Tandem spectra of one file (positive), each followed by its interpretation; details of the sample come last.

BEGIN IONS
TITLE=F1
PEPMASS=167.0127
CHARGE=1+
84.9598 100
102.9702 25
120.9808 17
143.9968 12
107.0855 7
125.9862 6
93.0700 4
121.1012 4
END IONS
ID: Reads as inorganic or metal-containing ion. (p = 0.80). tR 9.4 min.

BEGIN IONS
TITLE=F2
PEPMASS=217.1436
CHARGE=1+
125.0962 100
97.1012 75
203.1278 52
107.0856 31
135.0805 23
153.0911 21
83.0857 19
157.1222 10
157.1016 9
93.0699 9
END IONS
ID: [M+H]+ of C11H20O4, probably Dimethyl azelate, COC(=O)CCCCCCCC(=O)OC. Class: Fatty Acyls. (p = 0.71). tR 9.3 min.
Assigned peaks: 83.0857 = C6H11+; 93.0699 = C7H9+; 97.1012 = C7H13+; 107.0856 = C8H11+; 125.0962 = C8H13O+ (C3H8O3 lost); 135.0805 = C9H11O+ (C2H10O3 lost); 153.0911 = C9H13O2+ (C2H8O2 lost); 157.1222 = C9H17O2+ (*CCCCCCCC(=O)OC); 203.1278 = C10H19O4+ (CH2 lost)
Ranked candidates for C11H20O4 [M+H]+: Dimethyl azelate, COC(=O)CCCCCCCC(=O)OC (71%); 10-Methoxy-10-oxodecanoic acid, COC(=O)CCCCCCCCC(=O)O (4%); none of these (25%)

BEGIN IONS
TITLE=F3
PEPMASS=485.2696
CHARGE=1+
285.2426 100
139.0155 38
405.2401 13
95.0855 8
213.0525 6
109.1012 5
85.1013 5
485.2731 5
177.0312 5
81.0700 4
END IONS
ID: Small ions: 109.1012 C8H13+, 95.0855 C7H11+. tR 9.7 min.

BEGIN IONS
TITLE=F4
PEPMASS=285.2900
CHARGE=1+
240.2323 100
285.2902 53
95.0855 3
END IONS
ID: Likely N-[3-(Dimethylamino)propyl]dodecanamide, CCCCCCCCCCCC(=O)NCCCN(C)C or a close isomer (C17H36N2O, [M+H]+). (p = 0.73). tR 8.8 min.
Assigned peaks: 240.2323 = C15H30NO+ (C2H7N lost); 285.2902 = C17H37N2O+ (precursor)
Ranked candidates for C17H36N2O [M+H]+: N-[3-(Dimethylamino)propyl]dodecanamide, CCCCCCCCCCCC(=O)NCCCN(C)C (73%); none of these (27%)

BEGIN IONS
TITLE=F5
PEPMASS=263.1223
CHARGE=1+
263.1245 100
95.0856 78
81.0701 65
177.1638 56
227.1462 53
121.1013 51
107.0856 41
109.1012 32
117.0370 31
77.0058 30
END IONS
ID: Losses from the precursor: HCl to 227.1462. Small ions: 121.1013 C9H13+, 109.1012 C8H13+, 107.0856 C8H11+, 95.0856 C7H11+, 81.0701 C6H9+. tR 8.8 min.

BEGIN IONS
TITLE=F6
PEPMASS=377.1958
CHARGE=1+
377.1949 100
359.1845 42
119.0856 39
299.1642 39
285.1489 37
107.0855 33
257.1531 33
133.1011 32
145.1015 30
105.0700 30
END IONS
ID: C21H29O6+; most likely C21H28O6 as [M+H]+. No structure assigned. Class: Prenol lipids. (p = 0.71). tR 9.4 min.
Assigned peaks: 105.0700 = C8H9+; 107.0855 = C8H11+; 119.0856 = C9H11+; 133.1011 = C10H13+; 145.1015 = C11H13+; 257.1531 = C17H21O2+; 285.1489 = C18H21O3+ (C3H8O3 lost); 299.1642 = C19H23O3+ (C2H6O3 lost); 377.1949 = C21H29O6+ (precursor)
Ranked candidates for C21H28O6 [M+H]+: picrasin B, COC1=C(C)C2CC(=O)OC3CC4C(C)CC(O)C(=O)C4(C)C(C1=O)C32C (13%); none of these (87%)

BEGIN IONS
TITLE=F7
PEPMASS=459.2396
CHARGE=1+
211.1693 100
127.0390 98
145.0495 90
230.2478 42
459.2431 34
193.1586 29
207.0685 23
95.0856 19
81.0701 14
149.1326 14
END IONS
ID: Tentative composition C26H35O7+. This scan alone may not settle the call. (p = 0.76). tR 9.5 min.
Assigned peaks: 81.0701 = C6H9+; 95.0856 = C7H11+; 127.0390 = C6H7O3+; 145.0495 = C6H9O4+; 149.1326 = C11H17+; 193.1586 = C13H21O+; 211.1693 = C13H23O2+; 459.2431 = C26H35O7+ (precursor)

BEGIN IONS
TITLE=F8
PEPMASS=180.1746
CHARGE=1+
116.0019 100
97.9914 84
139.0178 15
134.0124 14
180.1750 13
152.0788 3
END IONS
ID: Ion formula C12H22N+; adduct and structure open. This scan alone may not settle the call. Some main peaks are unassigned, so the spectrum may be mixed. tR 9.2 min.

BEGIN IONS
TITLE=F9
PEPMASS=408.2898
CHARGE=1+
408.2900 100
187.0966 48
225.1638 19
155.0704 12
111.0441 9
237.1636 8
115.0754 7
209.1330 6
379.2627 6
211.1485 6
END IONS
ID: Small ions: 155.0704 C8H11O3+, 115.0754 C6H11O2+, 111.0441 C6H7O2+. tR 8.5 min.

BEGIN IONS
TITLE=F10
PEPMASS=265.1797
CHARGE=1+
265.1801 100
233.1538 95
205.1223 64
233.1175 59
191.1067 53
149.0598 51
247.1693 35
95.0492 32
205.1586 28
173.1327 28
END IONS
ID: C16H25O3+; most likely C16H24O3 as [M+H]+. No structure assigned. (p = 0.86). tR 9.7 min.
Assigned peaks: 95.0492 = C6H7O+; 149.0598 = C9H9O2+; 173.1327 = C13H17+ (C3H8O3 lost); 191.1067 = C12H15O2+ (C4H10O lost); 205.1223 = C13H17O2+ (C3H8O lost); 205.1586 = C14H21O+ (C2H4O2 lost); 233.1538 = C15H21O2+ (CH4O lost); 247.1693 = C16H23O2+ (H2O lost); 265.1801 = C16H25O3+ (precursor)

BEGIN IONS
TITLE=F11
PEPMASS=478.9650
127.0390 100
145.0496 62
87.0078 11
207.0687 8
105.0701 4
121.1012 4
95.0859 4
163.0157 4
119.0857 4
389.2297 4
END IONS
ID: Small ions: 145.0496 C6H9O4+, 127.0390 C6H7O3+, 87.0078 C3H3O3+. tR 8.5 min.

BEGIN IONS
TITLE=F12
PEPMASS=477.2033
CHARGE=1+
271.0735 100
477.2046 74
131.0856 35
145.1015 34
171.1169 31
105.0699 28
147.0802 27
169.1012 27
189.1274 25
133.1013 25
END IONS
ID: Ranked ion formulas (unconfirmed): C25H34O7P+ (95% of fragment height). Top candidate: [M+H]+ of C25H33O7P. If C25H34O7P+: assigned ions: 271.0735 C12H16O5P+, 189.1274 C13H17O+, 171.1169 C13H15+, 169.1012 C13H13+, 147.0802 C10H11O+, 145.1015 C11H13+, 133.1013 C10H13+, 131.0856 C10H11+, 105.0699 C8H9+. tR 9.0 min.

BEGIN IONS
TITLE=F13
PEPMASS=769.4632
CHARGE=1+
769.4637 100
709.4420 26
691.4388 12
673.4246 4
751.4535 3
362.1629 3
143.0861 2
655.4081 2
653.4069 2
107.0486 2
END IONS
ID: Losses from the precursor: H2O to 751.4535, C2H4O2 to 709.4420. Small ions: 143.0861 C11H11+. tR 9.1 min.

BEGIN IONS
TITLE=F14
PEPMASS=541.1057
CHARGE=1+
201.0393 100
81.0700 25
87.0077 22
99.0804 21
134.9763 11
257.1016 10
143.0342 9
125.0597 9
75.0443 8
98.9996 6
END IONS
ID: Small ions: 143.0342 C6H7O4+, 125.0597 C7H9O2+, 99.0804 C6H11O+, 87.0077 C3H3O3+, 81.0700 C6H9+, 75.0443 C3H7O2+. tR 8.8 min.

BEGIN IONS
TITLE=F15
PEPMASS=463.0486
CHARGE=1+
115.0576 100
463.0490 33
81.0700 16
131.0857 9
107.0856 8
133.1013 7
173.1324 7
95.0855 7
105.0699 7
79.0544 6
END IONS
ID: Small ions: 133.1013 C10H13+, 131.0857 C10H11+, 107.0856 C8H11+, 105.0699 C8H9+, 95.0855 C7H11+, 81.0700 C6H9+, 79.0544 C6H7+. Ranked ion formulas (unconfirmed): C24H15O8S+ (95% of fragment height). Top candidate: [M+H]+ of C24H14O8S. tR 9.5 min.

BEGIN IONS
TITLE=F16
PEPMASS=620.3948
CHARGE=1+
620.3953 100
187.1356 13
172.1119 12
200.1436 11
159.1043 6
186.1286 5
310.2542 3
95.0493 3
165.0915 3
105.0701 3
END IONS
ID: Small ions: 172.1119 C12H14N+, 165.0915 C10H13O2+, 105.0701 C8H9+, 95.0493 C6H7O+. tR 9.4 min.

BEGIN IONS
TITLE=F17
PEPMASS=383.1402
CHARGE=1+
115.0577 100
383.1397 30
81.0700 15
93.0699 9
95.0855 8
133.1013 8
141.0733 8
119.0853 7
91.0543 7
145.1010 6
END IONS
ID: Small ions: 145.1010 C11H13+, 133.1013 C10H13+, 119.0853 C9H11+, 95.0855 C7H11+, 93.0699 C7H9+, 91.0543 C7H7+, 81.0700 C6H9+. Ranked ion formulas (unconfirmed): C19H22F3N2OS+ (100% of fragment height). tR 9.0 min.

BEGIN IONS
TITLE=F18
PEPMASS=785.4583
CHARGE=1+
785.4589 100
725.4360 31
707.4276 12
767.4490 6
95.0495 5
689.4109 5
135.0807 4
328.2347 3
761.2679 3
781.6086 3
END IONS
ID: Losses from the precursor: H2O to 767.4490. Small ions: 135.0807 C9H11O+, 95.0495 C6H7O+. tR 9.2 min.

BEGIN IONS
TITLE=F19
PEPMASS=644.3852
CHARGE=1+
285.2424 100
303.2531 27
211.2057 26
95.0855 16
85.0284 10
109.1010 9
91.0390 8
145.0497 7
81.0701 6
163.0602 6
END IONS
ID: Tentative composition C29H58NO14+. tR 9.6 min.
Assigned peaks: 81.0701 = C6H9+; 85.0284 = C4H5O2+; 91.0390 = C3H7O3+; 95.0855 = C7H11+; 109.1010 = C8H13+; 145.0497 = C6H9O4+; 163.0602 = C6H11O5+; 211.2057 = C14H27O+; 285.2424 = C17H33O3+; 303.2531 = C17H35O4+

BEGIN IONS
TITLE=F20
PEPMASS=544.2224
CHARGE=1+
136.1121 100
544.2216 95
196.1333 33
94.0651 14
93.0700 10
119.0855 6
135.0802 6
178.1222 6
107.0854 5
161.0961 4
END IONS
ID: Small ions: 136.1121 C9H14N+, 135.0802 C9H11O+, 119.0855 C9H11+, 94.0651 C6H8N+, 93.0700 C7H9+. Ranked ion formulas (unconfirmed): C21H38NO15+ (89% of fragment height). tR 9.1 min.

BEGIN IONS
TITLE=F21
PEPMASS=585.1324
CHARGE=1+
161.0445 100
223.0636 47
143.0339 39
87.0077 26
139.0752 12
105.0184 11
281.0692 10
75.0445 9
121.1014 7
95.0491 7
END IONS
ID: Small ions: 161.0445 C6H9O5+, 143.0339 C6H7O4+, 121.1014 C9H13+, 105.0184 C3H5O4+, 95.0491 C6H7O+, 87.0077 C3H3O3+, 75.0445 C3H7O2+. tR 8.6 min.

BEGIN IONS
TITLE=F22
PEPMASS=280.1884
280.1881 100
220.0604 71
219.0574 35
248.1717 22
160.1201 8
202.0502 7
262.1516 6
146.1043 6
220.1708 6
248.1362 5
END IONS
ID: Ion formula C14H27NNaO3+; adduct and structure open. This ion alone may not settle the call. tR 9.2 min.

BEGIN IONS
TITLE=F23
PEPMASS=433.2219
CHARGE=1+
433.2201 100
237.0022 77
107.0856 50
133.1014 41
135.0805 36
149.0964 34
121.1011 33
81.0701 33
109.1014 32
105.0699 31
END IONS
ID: Tentative composition C24H33O7+. (p = 0.81). tR 9.1 min.
Assigned peaks: 81.0701 = C6H9+; 105.0699 = C8H9+; 107.0856 = C8H11+; 109.1014 = C8H13+; 121.1011 = C9H13+; 133.1014 = C10H13+; 135.0805 = C9H11O+; 149.0964 = C10H13O+; 433.2201 = C24H33O7+ (precursor)

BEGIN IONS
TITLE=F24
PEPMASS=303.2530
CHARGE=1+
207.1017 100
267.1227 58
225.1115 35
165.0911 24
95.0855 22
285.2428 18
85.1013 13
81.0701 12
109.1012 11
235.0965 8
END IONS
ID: C17H35O4+; most likely C17H34O4 as [M+H]+. No structure assigned. Some main peaks are unassigned, so the spectrum may be mixed. tR 9.7 min.

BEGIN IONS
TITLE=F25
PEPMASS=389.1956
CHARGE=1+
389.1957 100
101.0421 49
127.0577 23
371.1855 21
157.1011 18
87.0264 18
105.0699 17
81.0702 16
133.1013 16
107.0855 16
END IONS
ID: Ion formula C22H29O6+; adduct and structure open. (p = 1.00). tR 8.7 min.
Assigned peaks: 81.0702 = C6H9+; 105.0699 = C8H9+; 107.0855 = C8H11+; 133.1013 = C10H13+; 157.1011 = C12H13+; 371.1855 = C22H27O5+ (H2O lost); 389.1957 = C22H29O6+ (precursor)

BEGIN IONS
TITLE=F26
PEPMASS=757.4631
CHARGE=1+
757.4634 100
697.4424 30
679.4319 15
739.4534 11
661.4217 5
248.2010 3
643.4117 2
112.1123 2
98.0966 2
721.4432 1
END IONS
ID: C42H65N2O10+; most likely C42H64N2O10 as [M+H]+. No structure assigned. (p = 0.73). tR 9.5 min.
Assigned peaks: 98.0966 = C6H12N+; 112.1123 = C7H14N+; 248.2010 = C16H26NO+; 643.4117 = C40H55N2O5+; 661.4217 = C40H57N2O6+ (C2H8O4 lost); 679.4319 = C40H59N2O7+ (C2H6O3 lost); 697.4424 = C40H61N2O8+ (C2H4O2 lost); 721.4432 = C42H61N2O8+ (2 H2O lost); 739.4534 = C42H63N2O9+ (H2O lost); 757.4634 = C42H65N2O10+ (precursor)
Ranked candidates for C42H64N2O10 [M+H]+: CNCCNCC1(O)C2OC(=O)C=C2C2C(CC3(O)C2(C)CCC2C3(O)CC3CC(C(C)C4CCCC4)CCC4C(O)CCC2(C=O)C34OC(C)=O)C1O (in silico) (5%); CNCCNCC1(O)C2OC(=O)C=C2C2C(CC3(OC(C)=O)C2(C)CCC2C3(O)CC3CC(C(C)C4CCCC4)CCC4C(O)CCC2(C=O)C34O)C1O (in silico) (3%); CNCCNCC1(O)C2OC(=O)C=C2C2C(CC3(O)C2(C)CCC2C3(O)CC3CC(C(C)C4CCCC4)CCC4C(OC(C)=O)CCC2(C=O)C34O)C1O (in silico) (3%); none of these (89%)

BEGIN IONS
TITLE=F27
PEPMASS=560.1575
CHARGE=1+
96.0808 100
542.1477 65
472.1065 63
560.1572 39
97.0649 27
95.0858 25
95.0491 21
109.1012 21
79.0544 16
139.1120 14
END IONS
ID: Losses from the precursor: H2O to 542.1477. Small ions: 139.1120 C9H15O+, 109.1012 C8H13+, 97.0649 C6H9O+, 96.0808 C6H10N+, 95.0858 C7H11+, 95.0491 C6H7O+, 79.0544 C6H7+. Ranked ion formulas (unconfirmed): C18H30N3O17+ (100% of fragment height). tR 9.4 min.

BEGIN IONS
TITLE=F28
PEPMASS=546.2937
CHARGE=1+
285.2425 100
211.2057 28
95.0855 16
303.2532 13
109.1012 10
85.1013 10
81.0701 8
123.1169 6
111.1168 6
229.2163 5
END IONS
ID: Tentatively the lipid SQMG 14:0 (C23H44O11S, [M+NH4]+). (p = 0.67). tR 9.6 min.
Assigned peaks: 81.0701 = C6H9+; 85.1013 = C6H13+; 95.0855 = C7H11+; 109.1012 = C8H13+; 111.1168 = C8H15+; 123.1169 = C9H15+; 211.2057 = C14H27O+; 229.2163 = C14H29O2+; 285.2425 = C17H33O3+; 303.2532 = C17H35O4+

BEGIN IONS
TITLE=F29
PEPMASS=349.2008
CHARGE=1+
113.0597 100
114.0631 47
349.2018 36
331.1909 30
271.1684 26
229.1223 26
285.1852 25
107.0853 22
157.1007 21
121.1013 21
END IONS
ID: C20H29O5+; most likely C20H28O5 as [M+H]+. No structure assigned. (p = 0.85). tR 8.6 min.
Assigned peaks: 107.0853 = C8H11+; 113.0597 = C6H9O2+; 121.1013 = C9H13+; 157.1007 = C12H13+; 229.1223 = C15H17O2+; 285.1852 = C19H25O2+ (CH2O2 + H2O lost); 331.1909 = C20H27O4+ (H2O lost); 349.2018 = C20H29O5+ (precursor)

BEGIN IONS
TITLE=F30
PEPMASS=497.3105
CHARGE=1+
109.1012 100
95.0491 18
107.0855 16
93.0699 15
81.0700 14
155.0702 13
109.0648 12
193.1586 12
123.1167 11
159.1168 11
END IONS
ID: C27H45O8+; most likely C27H44O8 as [M+H]+. No structure assigned. (p = 0.85). tR 9.7 min.
Assigned peaks: 81.0700 = C6H9+; 93.0699 = C7H9+; 95.0491 = C6H7O+; 107.0855 = C8H11+; 109.0648 = C7H9O+; 109.1012 = C8H13+; 123.1167 = C9H15+; 155.0702 = C8H11O3+; 159.1168 = C12H15+; 193.1586 = C13H21O+

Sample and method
Source given for the study: environmental samples
Acquired on: Q Exactive
Method: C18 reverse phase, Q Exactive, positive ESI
Extract: solid phase extraction (PPL), methanol
Material: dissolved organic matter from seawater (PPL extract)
Title: Lab ETNP 2017 and 2018
Tags: DOM, marine metabolomes
